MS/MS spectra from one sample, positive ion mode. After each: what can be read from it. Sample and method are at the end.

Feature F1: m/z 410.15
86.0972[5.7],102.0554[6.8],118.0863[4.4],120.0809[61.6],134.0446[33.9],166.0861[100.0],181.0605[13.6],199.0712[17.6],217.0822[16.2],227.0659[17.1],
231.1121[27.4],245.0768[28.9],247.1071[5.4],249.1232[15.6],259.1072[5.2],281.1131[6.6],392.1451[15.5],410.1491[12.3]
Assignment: Low-mass fragments fit 120.0809 C8H10N+, 102.0554 C4H8NO2+. No confident formula. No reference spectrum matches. RT 149 s.

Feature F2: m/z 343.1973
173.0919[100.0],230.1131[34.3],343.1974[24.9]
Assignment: Low-mass fragments fit 173.0919 C7H13N2O3+. No confident formula. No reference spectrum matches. RT 92 s.

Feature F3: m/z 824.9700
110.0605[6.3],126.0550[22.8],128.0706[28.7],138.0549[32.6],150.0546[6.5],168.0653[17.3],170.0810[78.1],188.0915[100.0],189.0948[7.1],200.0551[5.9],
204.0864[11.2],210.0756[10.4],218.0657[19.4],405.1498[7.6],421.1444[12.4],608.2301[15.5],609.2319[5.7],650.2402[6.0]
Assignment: Low-mass fragments fit 170.0810 C8H12NO3+, 138.0549 C7H8NO2+, 128.0706 C6H10NO2+, 126.0550 C6H8NO2+, 110.0605 C6H8NO+. No confident formula. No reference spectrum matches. RT 154 s.

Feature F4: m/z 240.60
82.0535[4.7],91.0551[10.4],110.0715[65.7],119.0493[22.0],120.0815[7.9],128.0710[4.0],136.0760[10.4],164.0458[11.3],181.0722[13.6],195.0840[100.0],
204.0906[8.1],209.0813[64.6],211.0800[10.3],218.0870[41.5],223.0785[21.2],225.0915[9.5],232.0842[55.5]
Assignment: No confident formula. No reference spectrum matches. RT 148 s.

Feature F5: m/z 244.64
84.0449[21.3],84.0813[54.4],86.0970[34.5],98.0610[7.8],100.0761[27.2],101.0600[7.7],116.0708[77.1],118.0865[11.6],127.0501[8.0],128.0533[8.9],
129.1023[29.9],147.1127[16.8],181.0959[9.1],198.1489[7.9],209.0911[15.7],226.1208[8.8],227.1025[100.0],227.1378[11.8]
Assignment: No confident formula. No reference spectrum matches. RT 56 s.

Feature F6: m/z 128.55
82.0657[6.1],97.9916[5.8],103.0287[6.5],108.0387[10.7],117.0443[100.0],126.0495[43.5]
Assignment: No confident formula. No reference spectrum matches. RT 140 s.

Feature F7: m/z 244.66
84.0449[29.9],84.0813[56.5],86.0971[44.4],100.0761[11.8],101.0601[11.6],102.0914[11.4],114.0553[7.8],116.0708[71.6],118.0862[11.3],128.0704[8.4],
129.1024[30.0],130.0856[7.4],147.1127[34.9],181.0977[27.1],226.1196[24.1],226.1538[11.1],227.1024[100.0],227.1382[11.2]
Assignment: No confident formula. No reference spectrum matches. RT 58 s.

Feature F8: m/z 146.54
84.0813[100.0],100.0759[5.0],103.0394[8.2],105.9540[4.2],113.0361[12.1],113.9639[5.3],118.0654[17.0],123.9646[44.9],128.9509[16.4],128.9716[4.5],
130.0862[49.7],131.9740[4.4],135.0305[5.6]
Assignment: No confident formula. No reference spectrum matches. RT 136 s.

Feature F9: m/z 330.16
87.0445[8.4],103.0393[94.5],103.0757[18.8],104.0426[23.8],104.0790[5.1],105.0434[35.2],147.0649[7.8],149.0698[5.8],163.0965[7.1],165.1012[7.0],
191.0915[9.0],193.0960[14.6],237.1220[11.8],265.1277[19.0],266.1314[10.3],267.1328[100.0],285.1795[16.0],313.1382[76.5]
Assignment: Low-mass fragments fit 163.0965 C7H15O4+, 103.0757 C5H11O2+, 103.0393 C4H7O3+, 87.0445 C4H7O2+. No confident formula. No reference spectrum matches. RT 153 s.

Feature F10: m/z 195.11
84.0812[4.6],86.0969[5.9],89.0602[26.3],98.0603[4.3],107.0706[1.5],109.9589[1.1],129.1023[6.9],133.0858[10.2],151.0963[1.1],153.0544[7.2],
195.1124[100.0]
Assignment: Low-mass fragments fit 133.0858 C6H13O3+, 129.1023 C6H13N2O+, 98.0603 C5H8NO+, 89.0602 C4H9O2+, 86.0969 C5H12N+, 84.0812 C5H10N+. No confident formula. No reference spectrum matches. RT 100 s.

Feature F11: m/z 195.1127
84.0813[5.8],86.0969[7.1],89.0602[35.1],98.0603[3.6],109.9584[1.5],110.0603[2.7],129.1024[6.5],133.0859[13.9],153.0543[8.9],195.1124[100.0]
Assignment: Low-mass fragments fit 129.1024 C6H13N2O+, 110.0603 C6H8NO+, 98.0603 C5H8NO+, 89.0602 C4H9O2+, 86.0969 C5H12N+, 84.0813 C5H10N+. No confident formula. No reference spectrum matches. RT 94 s.

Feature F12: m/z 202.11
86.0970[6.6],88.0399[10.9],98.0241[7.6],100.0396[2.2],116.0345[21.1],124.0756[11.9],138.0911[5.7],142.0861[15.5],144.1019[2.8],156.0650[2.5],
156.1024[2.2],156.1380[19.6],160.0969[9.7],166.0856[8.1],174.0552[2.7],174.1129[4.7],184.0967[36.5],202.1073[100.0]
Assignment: Low-mass fragments fit 86.0970 C5H12N+. No confident formula. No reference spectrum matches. RT 67 s.

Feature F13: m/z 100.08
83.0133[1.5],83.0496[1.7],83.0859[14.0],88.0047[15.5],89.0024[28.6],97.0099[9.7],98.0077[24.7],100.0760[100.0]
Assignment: No confident formula. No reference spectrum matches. RT 135 s.

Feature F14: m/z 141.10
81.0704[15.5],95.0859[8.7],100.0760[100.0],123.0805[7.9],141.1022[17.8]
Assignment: No confident formula. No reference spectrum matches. RT 129 s.

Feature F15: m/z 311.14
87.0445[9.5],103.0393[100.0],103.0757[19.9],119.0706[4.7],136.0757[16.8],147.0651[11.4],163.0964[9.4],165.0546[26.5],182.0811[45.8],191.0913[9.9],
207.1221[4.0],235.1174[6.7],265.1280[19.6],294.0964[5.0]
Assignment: Low-mass fragments fit 136.0757 C8H10NO+, 103.0757 C5H11O2+, 103.0393 C4H7O3+, 87.0445 C4H7O2+. No confident formula. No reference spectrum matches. RT 66 s.

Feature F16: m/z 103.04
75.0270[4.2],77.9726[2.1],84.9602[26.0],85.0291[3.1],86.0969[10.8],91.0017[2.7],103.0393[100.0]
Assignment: Low-mass fragments fit 85.0291 C4H5O2+. No confident formula. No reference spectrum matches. RT 119 s.

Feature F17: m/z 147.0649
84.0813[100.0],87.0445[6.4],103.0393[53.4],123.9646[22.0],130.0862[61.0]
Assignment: Low-mass fragments fit 103.0393 C4H7O3+, 87.0445 C4H7O2+, 84.0813 C5H10N+. No confident formula. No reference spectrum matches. RT 122 s.

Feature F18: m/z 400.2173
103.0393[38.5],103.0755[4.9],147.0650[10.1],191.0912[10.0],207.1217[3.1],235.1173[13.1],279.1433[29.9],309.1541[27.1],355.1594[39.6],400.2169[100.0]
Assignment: Low-mass fragments fit 103.0755 C5H11O2+, 103.0393 C4H7O3+. No confident formula. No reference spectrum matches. RT 84 s.

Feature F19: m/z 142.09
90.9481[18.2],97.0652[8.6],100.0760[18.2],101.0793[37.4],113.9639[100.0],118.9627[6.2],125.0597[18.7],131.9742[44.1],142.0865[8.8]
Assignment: No confident formula. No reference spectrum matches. RT 147 s.

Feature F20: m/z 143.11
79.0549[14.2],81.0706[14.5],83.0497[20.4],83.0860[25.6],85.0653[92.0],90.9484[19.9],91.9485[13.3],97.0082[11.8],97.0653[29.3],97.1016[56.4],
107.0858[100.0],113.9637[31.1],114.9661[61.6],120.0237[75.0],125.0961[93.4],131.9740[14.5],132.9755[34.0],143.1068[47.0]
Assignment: No confident formula. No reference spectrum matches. RT 107 s.

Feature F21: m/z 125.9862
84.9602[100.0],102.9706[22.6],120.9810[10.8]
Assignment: Probably not a sample metabolite as such: calcium adduct ion, CaC3H4NO2+. RT 90 s.

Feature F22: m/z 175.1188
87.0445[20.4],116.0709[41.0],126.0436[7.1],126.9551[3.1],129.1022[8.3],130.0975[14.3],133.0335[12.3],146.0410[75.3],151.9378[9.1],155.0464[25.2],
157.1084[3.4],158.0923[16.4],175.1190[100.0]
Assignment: Low-mass fragments fit 158.0923 C6H12N3O2+, 130.0975 C5H12N3O+, 129.1022 C6H13N2O+, 116.0709 C5H10NO2+. No confident formula. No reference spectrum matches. RT 82 s.

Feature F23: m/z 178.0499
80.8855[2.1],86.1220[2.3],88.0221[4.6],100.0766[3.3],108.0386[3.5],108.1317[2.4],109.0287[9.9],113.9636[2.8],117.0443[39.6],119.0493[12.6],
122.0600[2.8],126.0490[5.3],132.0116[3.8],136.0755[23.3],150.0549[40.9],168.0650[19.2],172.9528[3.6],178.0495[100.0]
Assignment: Low-mass fragments fit 122.0600 C7H8NO+, 117.0443 C7H5N2+, 109.0287 C6H5O2+. No confident formula. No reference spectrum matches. RT 133 s.

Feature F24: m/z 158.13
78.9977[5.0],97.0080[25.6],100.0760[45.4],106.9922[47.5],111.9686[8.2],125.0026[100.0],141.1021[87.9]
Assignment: Low-mass fragments fit 141.1021 C7H13N2O+, 100.0760 C5H10NO+. No confident formula. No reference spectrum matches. RT 141 s.

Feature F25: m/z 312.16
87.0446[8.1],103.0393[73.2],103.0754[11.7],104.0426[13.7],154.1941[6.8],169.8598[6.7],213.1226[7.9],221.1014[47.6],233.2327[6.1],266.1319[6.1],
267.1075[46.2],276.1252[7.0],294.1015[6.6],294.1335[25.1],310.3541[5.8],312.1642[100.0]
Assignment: Low-mass fragments fit 103.0754 C5H11O2+, 103.0393 C4H7O3+, 87.0446 C4H7O2+. No confident formula. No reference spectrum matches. RT 112 s.

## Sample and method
Sample origin: Homo sapiens
Mass spectrometer: Q Exactive
Study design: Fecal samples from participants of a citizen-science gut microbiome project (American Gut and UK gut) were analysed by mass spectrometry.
Method: Q Exactive
Material: feces
Data set: AMG SeedGrant
